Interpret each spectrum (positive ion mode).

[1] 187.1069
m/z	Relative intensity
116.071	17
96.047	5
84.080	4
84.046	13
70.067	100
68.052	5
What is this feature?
Small ions: 116.071 C5H10NO2+. It comes off at 1.4 min.

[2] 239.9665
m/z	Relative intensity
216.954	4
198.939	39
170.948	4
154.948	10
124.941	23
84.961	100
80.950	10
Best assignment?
Likely inorganic or metal-containing ion. Confidence 0.80. It comes off at 1.2 min.

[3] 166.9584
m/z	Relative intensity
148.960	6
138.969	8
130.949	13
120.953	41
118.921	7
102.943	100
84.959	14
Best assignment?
Likely inorganic or metal-containing ion. Confidence 0.80. It comes off at 1.3 min.

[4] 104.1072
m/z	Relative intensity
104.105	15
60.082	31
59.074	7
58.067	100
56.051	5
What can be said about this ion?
Best ion formula, uncertain: C5H14NO+. Possibly formed in the source. Some main peaks are unassigned, so the spectrum may be mixed. It comes off at 1.3 min.

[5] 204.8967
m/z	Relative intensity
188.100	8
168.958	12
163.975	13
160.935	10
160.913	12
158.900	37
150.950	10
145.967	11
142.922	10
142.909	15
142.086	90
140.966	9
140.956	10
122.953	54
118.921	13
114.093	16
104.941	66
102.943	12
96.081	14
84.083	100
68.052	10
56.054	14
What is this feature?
Not annotated. It comes off at 1.2 min.

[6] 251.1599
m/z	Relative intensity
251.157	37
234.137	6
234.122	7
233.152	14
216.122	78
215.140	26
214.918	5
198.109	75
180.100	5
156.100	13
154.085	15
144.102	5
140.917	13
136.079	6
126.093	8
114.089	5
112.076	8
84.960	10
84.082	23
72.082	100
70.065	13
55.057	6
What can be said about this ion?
Losses from the precursor: 2 H2O to 215.140. Small ions: 70.065 C4H8N+. It comes off at 1.2 min.

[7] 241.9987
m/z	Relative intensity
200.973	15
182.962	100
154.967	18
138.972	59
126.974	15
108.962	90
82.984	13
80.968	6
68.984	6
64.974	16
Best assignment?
Likely inorganic or metal-containing ion. Confidence 0.80. It comes off at 1.2 min.

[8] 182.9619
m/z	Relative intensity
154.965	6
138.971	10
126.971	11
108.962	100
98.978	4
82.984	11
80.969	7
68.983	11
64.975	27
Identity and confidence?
Likely inorganic or metal-containing ion. Confidence 0.80. It comes off at 1.2 min.

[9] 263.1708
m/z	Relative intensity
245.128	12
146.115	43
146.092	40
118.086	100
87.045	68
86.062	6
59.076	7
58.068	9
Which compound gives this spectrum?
Small ions: 118.086 C5H12NO2+. It comes off at 1.4 min.

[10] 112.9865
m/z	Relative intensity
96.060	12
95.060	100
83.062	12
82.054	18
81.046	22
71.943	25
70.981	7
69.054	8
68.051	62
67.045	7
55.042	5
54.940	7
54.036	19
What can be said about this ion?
Best ion formula, uncertain: C4HO4+. Some main peaks are unassigned, so the spectrum may be mixed. It comes off at 1.2 min.

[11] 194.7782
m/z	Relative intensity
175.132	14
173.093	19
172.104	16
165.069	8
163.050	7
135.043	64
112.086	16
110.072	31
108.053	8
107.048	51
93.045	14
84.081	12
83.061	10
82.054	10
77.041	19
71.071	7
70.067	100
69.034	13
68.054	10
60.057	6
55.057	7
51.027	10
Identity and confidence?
Not annotated. It comes off at 1.1 min.

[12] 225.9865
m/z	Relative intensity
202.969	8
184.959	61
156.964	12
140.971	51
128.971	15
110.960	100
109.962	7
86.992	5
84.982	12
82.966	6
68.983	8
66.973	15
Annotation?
Likely inorganic or metal-containing ion. Confidence 0.80. It comes off at 1.2 min.

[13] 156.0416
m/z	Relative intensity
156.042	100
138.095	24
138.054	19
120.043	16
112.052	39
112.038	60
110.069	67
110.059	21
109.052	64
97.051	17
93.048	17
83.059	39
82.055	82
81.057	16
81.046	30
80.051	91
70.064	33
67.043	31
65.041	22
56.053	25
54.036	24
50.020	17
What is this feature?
Best ion formula, uncertain: C3H11NO4P+. This spectrum alone may not be enough to confirm it. Some main peaks are unassigned, so the spectrum may be mixed. It comes off at 1.3 min.

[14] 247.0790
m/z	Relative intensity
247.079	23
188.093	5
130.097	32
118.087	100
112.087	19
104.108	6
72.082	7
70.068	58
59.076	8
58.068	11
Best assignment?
No annotation. It comes off at 1.3 min.

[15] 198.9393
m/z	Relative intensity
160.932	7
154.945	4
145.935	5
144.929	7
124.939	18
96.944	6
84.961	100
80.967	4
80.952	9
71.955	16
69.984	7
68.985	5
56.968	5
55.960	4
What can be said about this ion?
Likely inorganic or metal-containing ion. Confidence 0.80. It comes off at 1.2 min.

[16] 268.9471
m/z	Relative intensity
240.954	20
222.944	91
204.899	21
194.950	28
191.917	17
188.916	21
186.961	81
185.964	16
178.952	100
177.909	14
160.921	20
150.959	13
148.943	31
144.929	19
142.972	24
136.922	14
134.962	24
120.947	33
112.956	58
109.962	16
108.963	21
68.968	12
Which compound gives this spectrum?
Likely inorganic or metal-containing ion. Confidence 0.80. It comes off at 1.2 min.

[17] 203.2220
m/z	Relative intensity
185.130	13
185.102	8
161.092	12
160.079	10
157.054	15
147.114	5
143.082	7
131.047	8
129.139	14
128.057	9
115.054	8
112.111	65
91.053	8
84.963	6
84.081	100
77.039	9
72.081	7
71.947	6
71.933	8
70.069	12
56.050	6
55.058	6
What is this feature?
Tentatively Spermine, NCCCNCCCCNCCCN or a related isomer (C10H26N4, [M+H]+). Some main peaks are unassigned, so the spectrum may be mixed. It comes off at 1.1 min.

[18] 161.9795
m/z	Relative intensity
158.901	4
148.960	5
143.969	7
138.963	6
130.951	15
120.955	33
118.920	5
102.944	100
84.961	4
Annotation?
Likely inorganic or metal-containing ion. Confidence 0.80. It comes off at 1.3 min.

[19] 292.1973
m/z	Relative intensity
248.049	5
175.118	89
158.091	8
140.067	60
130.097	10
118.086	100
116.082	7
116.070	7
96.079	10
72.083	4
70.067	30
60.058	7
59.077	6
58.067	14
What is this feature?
Small ions: 130.097 C5H12N3O+, 118.086 C5H12NO2+, 116.070 C5H10NO2+. Formula candidates: C11H26N5O4+, score 0.19. It comes off at 1.3 min.

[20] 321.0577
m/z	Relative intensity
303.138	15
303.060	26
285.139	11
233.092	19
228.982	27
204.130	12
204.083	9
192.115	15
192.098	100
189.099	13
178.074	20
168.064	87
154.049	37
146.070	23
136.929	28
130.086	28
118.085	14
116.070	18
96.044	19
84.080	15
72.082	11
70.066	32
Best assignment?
Small ions: 116.070 C5H10NO2+, 84.080 C5H10N+, 70.066 C4H8N+. Commonly read as 84.080 (lysine or pipecolate immonium), 70.066 (proline immonium), though other structures fit. It comes off at 1.4 min.

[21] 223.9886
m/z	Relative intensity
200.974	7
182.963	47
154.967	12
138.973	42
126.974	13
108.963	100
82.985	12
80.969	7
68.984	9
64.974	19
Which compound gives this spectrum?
Likely inorganic or metal-containing ion. Confidence 0.80. It comes off at 1.2 min.

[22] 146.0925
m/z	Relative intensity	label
146.091	14	C5H12N3O2+ (precursor)
119.059	10
111.056	7	C5H7N2O+ loss of H2O + NH3
92.051	6
87.045	100	C4H7O2+ loss of CH5N3
86.061	60	C4H8NO+ loss of CH4N2O
83.061	5	C4H7N2+ loss of CH5NO2
69.035	22
65.041	4
60.083	5
60.057	11
58.068	17
56.052	5
What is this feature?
Best ion formula, uncertain: C5H12N3O2+. This spectrum alone may not be enough to confirm it. Confidence 0.70. It comes off at 1.4 min.

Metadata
Source given for the study: vinegar
MS platform: Agilent 5977B,  TripleTOF5600
Material: commercial vinegar
Title: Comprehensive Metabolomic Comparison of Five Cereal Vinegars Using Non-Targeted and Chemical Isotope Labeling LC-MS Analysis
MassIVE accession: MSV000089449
